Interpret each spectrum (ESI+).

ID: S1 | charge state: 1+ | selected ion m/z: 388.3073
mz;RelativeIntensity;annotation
55.0548;3;
57.0705;8;C4H9+
60.0449;41;C2H6NO+
67.0547;7;C5H7+
69.0703;8;C5H9+
71.0859;5;C5H11+
79.0546;3;
81.0701;13;C6H9+
83.0858;8;C6H11+
85.0286;5;C4H5O2+
88.0395;12;C3H6NO2+
93.0700;7;C7H9+
95.0857;16;C7H11+
97.1014;7;C7H13+
105.0698;3;
106.0500;100;C3H8NO3+
107.0856;8;C8H11+
109.1014;10;C8H13+
121.1013;11;
123.1171;8;C9H15+
125.0964;3;
133.1011;5;
135.1171;9;C10H15+
149.1325;5;C11H17+
153.1274;3;
201.1483;6;C11H21O3+
233.2272;5;
261.2214;3;
279.2317;5;C18H31O2+
335.2952;4;
353.2690;20;C21H37O4+ loss of H2O + NH3
Interpretation: Best ion formula, uncertain: C21H42NO5+. Eluted at 316 s.

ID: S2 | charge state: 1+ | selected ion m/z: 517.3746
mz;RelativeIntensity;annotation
55.0548;12;C4H7+
57.0341;4;
57.0705;6;C4H9+
67.0547;13;C5H7+
69.0703;14;C5H9+
71.0859;4;C5H11+
79.0545;5;C6H7+
81.0702;19;C6H9+
83.0858;24;C6H11+
93.0700;7;C7H9+
95.0857;15;C7H11+
97.1014;49;C7H13+
107.0857;15;C8H11+
109.1013;11;C8H13+
111.0805;5;C7H11O+
121.1014;10;
123.1169;6;C9H15+
125.0963;57;
135.0806;6;C9H11O+
135.1170;9;C10H15+
143.1068;5;C8H15O2+
149.1326;4;C11H17+
153.0912;6;C9H13O2+
171.1019;11;C9H15O3+
189.1124;51;C9H17O4+
213.1123;7;C11H17O4+
227.1282;100;C12H19O4+
231.1227;4;
237.2215;6;C16H29O+
245.1385;52;C12H21O5+
311.2578;39;C19H35O3+
454.1719;5;
481.3536;49;C28H49O6+ loss of 2 H2O
482.3601;4;
483.3323;5;C27H47O7+ loss of CH6O
499.3673;5;
Interpretation: Best ion formula, uncertain: C28H53O8+. Eluted at 318 s.

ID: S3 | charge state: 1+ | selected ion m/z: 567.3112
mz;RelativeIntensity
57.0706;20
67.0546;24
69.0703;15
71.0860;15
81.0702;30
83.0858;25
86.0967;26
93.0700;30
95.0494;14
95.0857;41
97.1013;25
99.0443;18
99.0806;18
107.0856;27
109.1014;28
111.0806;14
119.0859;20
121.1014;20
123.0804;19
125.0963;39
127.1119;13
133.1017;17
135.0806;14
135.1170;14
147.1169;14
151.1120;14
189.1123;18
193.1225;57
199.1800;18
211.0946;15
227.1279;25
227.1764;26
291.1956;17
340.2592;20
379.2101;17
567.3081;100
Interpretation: Low-mass fragments fit 147.1169 C11H15+, 135.1170 C10H15+, 119.0859 C9H11+, 109.1014 C8H13+, 107.0856 C8H11+, 97.1013 C7H13+, 95.0857 C7H11+, 93.0700 C7H9+, 86.0967 C5H12N+, 83.0858 C6H11+, 81.0702 C6H9+, 71.0860 C5H11+, 69.0703 C5H9+, 67.0546 C5H7+, 57.0706 C4H9+. Possible markers: 86.0967 (leucine or isoleucine immonium). Formula candidates: C25H47N2O12+ 0.14. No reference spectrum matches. Eluted at 317 s.

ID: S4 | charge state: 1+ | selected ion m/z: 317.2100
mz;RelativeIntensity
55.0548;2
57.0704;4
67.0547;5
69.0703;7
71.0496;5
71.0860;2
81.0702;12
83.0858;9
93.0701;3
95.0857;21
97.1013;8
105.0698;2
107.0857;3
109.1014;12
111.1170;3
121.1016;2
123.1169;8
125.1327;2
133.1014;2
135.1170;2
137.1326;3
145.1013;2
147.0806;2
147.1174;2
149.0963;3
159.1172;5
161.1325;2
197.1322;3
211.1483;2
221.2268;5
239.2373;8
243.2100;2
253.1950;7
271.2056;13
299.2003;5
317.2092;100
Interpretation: Mass differences fit H2O to 299.2003, CH2O2 to 271.2056, CH2O2 + H2O to 253.1950, C2H2O3 to 243.2100. Formula candidates: C20H29O3+ 0.89. Under C20H29O3+: fragment formulas: 299.2003 C20H27O2+, 271.2056 C19H27O+, 253.1950 C19H25+, 243.2100 C18H27+, 211.1483 C16H19+, 197.1322 C15H17+, 161.1325 C12H17+, 159.1172 C12H15+, 149.0963 C10H13O+, 147.1174 C11H15+, 147.0806 C10H11O+, 145.1013 C11H13+, 137.1326 C10H17+, 135.1170 C10H15+, 125.1327 C9H17+, 123.1169 C9H15+, 111.1170 C8H15+, 109.1014 C8H13+, 107.0857 C8H11+, 105.0698 C8H9+, 97.1013 C7H13+, 95.0857 C7H11+, 93.0701 C7H9+, 83.0858 C6H11+, 81.0702 C6H9+, 71.0860 C5H11+, 71.0496 C4H7O+, 69.0703 C5H9+, 67.0547 C5H7+, 57.0704 C4H9+, 55.0548 C4H7+. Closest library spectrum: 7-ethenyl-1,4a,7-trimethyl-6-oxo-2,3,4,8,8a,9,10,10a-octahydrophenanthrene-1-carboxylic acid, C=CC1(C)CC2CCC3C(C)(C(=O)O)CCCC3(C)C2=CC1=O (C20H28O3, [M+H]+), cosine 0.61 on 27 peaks; too weak to name it. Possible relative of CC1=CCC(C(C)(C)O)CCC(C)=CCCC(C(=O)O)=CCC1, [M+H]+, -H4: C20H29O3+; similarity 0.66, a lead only. Eluted at 315 s.

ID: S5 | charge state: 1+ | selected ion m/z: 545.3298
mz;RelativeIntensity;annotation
55.0548;23;C4H7+
57.0705;49;C4H9+
67.0547;24;C5H7+
69.0703;15;C5H9+
79.0545;14;C6H7+
81.0702;25;C6H9+
83.0858;72;C6H11+
89.0599;21;C4H9O2+
93.0701;17;C7H9+
95.0857;32;C7H11+
97.1013;61;C7H13+
99.0442;10;C5H7O2+
107.0856;26;C8H11+
109.1014;29;C8H13+
111.0806;40;C7H11O+
121.1014;13;
123.0806;11;
125.0963;84;
127.1119;30;C8H15O+
135.0808;12;C9H11O+
135.1169;11;C10H15+
139.0757;14;C8H11O2+
153.0913;13;C9H13O2+
157.0862;21;C8H13O3+
171.1019;15;C9H15O3+
175.0969;54;C8H15O4+
189.1124;69;C9H17O4+
201.1485;12;C11H21O3+
213.1124;77;C11H17O4+
227.1281;100;C12H19O4+
245.1381;19;C12H21O5+
357.2278;40;C19H33O6+
371.2434;35;C20H35O6+
383.2067;38;C20H31O7+
401.2173;33;C20H33O8+
527.3186;18;
Interpretation: Best ion formula, uncertain: C28H49O10+. Eluted at 316 s.

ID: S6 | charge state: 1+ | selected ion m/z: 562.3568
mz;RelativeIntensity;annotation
55.0548;15;C4H7+
57.0705;34;C4H9+
67.0547;14;C5H7+
69.0703;10;C5H9+
79.0545;6;C6H7+
81.0701;11;C6H9+
83.0858;50;C6H11+
93.0701;9;C7H9+
95.0857;10;C7H11+
97.1014;41;C7H13+
107.0857;12;C8H11+
109.1014;15;C8H13+
111.0806;29;C7H11O+
125.0963;57;
127.1119;24;C8H15O+
129.0912;5;C7H13O2+
135.0807;6;C9H11O+
139.0756;9;C8H11O2+
143.1069;4;C8H15O2+
153.0912;8;C9H13O2+
157.0863;20;C8H13O3+
171.1020;11;C9H15O3+
175.0968;45;C8H15O4+
189.1124;54;C9H17O4+
201.1488;10;C11H21O3+
213.1124;77;C11H17O4+
227.1282;100;C12H19O4+
228.1319;5;
231.1227;7;C11H19O5+
245.1385;15;C12H21O5+
357.2279;48;C19H33O6+
371.2434;45;C20H35O6+
383.2070;50;
401.2177;40;C20H33O8+
447.3467;4;
527.3192;28;C28H47O9+ loss of H2O + NH3
Interpretation: Best ion formula, uncertain: C28H52NO10+. Eluted at 316 s.

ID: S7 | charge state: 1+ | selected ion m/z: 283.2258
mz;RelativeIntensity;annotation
57.0705;23;C4H9+
67.0547;7;C5H7+
69.0703;6;C5H9+
71.0859;18;C5H11+
79.0545;3;
81.0702;13;C6H9+
83.0858;5;C6H11+
85.0650;3;
85.1014;12;C6H13+
93.0701;5;C7H9+
95.0857;17;C7H11+
97.0650;3;
97.1013;5;C7H13+
107.0857;5;C8H11+
109.1013;11;C8H13+
121.1013;7;
123.1169;5;C9H15+
125.0961;3;
135.1170;6;C10H15+
147.1169;3;
155.1069;8;C9H15O2+
169.1226;12;C10H17O2+
205.1952;3;
229.1952;3;
237.2220;3;
242.2845;100;
243.2878;4;
247.2058;3;
265.2165;14;C17H29O2+ loss of H2O
Interpretation: Composition C17H31O3+; not identified further. This scan alone may not settle the call. Eluted at 315 s.

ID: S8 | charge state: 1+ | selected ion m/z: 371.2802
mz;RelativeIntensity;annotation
55.0548;23;C4H7+
57.0705;33;C4H9+
67.0547;46;C5H7+
69.0703;43;C5H9+
71.0859;15;C5H11+
79.0545;21;C6H7+
81.0702;84;C6H9+
83.0858;55;C6H11+
93.0701;41;C7H9+
95.0857;100;C7H11+
97.0649;11;C6H9O+
97.1013;37;C7H13+
107.0857;45;C8H11+
109.1014;66;C8H13+
111.0806;11;C7H11O+
119.0858;11;C9H11+
121.1013;71;
123.1170;29;C9H15+
125.0962;17;
133.1013;15;
135.1170;59;C10H15+
137.1327;22;C10H17+
147.1170;12;C11H15+
149.1328;30;C11H17+
151.1483;12;C11H19+
153.1275;13;C10H17O+
163.1485;13;C12H19+
167.1433;20;C11H19O+
233.2267;37;C17H29+
243.2109;14;C18H27+
261.2214;14;C18H29O+
279.2317;18;C18H31O2+ loss of C3H8O3
299.2731;12;
317.2838;25;
335.2946;67;
353.2687;58;C21H37O4+ loss of H2O
Interpretation: A weak lead: MG 18:2;O, C21H38O5, [M+H]+. Eluted at 316 s.

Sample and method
Source: Homo sapiens
MS platform: Q Exactive
Clinical group: healthy
Material: oral cavity
Extract: ethanol-water (9:1)
Method: C18 positive ESI, Q Exactive
Dataset: Amerindians UrbanizationGradient
MassIVE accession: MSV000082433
